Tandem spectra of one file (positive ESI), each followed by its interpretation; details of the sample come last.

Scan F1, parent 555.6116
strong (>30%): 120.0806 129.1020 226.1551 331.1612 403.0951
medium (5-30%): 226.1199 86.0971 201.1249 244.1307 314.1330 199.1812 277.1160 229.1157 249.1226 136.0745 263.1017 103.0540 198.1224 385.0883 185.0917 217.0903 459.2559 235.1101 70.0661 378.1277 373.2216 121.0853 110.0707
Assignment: Fragments with one fitting formula: 110.0707 C5H8N3+, 103.0540 C8H7+, 86.0971 C5H12N+, 70.0661 C4H8N+. Possible markers: 86.0971 (leucine or isoleucine immonium). tR 3.3 min.

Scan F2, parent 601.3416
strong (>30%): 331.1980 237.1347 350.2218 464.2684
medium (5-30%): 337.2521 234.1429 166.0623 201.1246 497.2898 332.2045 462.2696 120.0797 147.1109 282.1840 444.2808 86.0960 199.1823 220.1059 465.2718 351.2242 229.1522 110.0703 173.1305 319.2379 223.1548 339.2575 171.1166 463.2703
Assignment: Fragments with one fitting formula: 171.1166 C13H15+, 86.0960 C5H12N+. tR 4.0 min.

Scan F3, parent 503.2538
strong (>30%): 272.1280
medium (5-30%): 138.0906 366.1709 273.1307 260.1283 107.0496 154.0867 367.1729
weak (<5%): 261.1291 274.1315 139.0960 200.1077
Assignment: Fragments with one fitting formula: 154.0867 C8H12NO2+, 107.0496 C7H7O+. tR 4.0 min.

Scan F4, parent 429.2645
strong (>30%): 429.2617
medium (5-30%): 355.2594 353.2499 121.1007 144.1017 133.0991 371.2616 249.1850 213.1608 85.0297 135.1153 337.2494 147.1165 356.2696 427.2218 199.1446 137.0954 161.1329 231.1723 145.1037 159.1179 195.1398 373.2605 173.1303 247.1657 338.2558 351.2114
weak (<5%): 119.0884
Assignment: The ion is C24H38NaO5+. This scan alone may not settle the call. tR 4.9 min.
Peaks: m/z 429.2617 precursor; m/z 355.2594 C22H36NaO2+ loss of C2H2O3; m/z 351.2114 C18H32NaO5+ loss of C6H6; m/z 338.2558 C22H35NaO+•; m/z 337.2494 C22H34NaO+ loss of C2H4O4; m/z 249.1850 C16H25O2+; m/z 247.1657 C14H24NaO2+; m/z 231.1723 C14H24NaO+; m/z 161.1329 C12H17+; m/z 159.1179 C12H15+; m/z 147.1165 C11H15+; m/z 137.0954 C9H13O+; m/z 121.1007 C9H13+

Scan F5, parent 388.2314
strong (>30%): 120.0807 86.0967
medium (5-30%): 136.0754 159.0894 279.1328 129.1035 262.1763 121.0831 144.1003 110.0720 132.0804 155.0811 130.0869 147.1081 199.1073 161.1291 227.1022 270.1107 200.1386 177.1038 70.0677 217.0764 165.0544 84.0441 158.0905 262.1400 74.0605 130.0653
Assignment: Fragments with one fitting formula: 132.0804 C9H10N+, 130.0869 C6H12NO2+, 130.0653 C9H8N+, 86.0967 C5H12N+, 84.0441 C4H6NO+, 74.0605 C3H8NO+. Possible markers: 86.0967 (leucine or isoleucine immonium). tR 2.8 min.

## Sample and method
Sample origin: Mus musculus
MS platform: impact
Study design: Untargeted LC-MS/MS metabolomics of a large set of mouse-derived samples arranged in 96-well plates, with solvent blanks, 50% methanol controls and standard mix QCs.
Method: C18 RP-UHPLC, Bruker Maxis Impact, positive mode LC-MS/MS
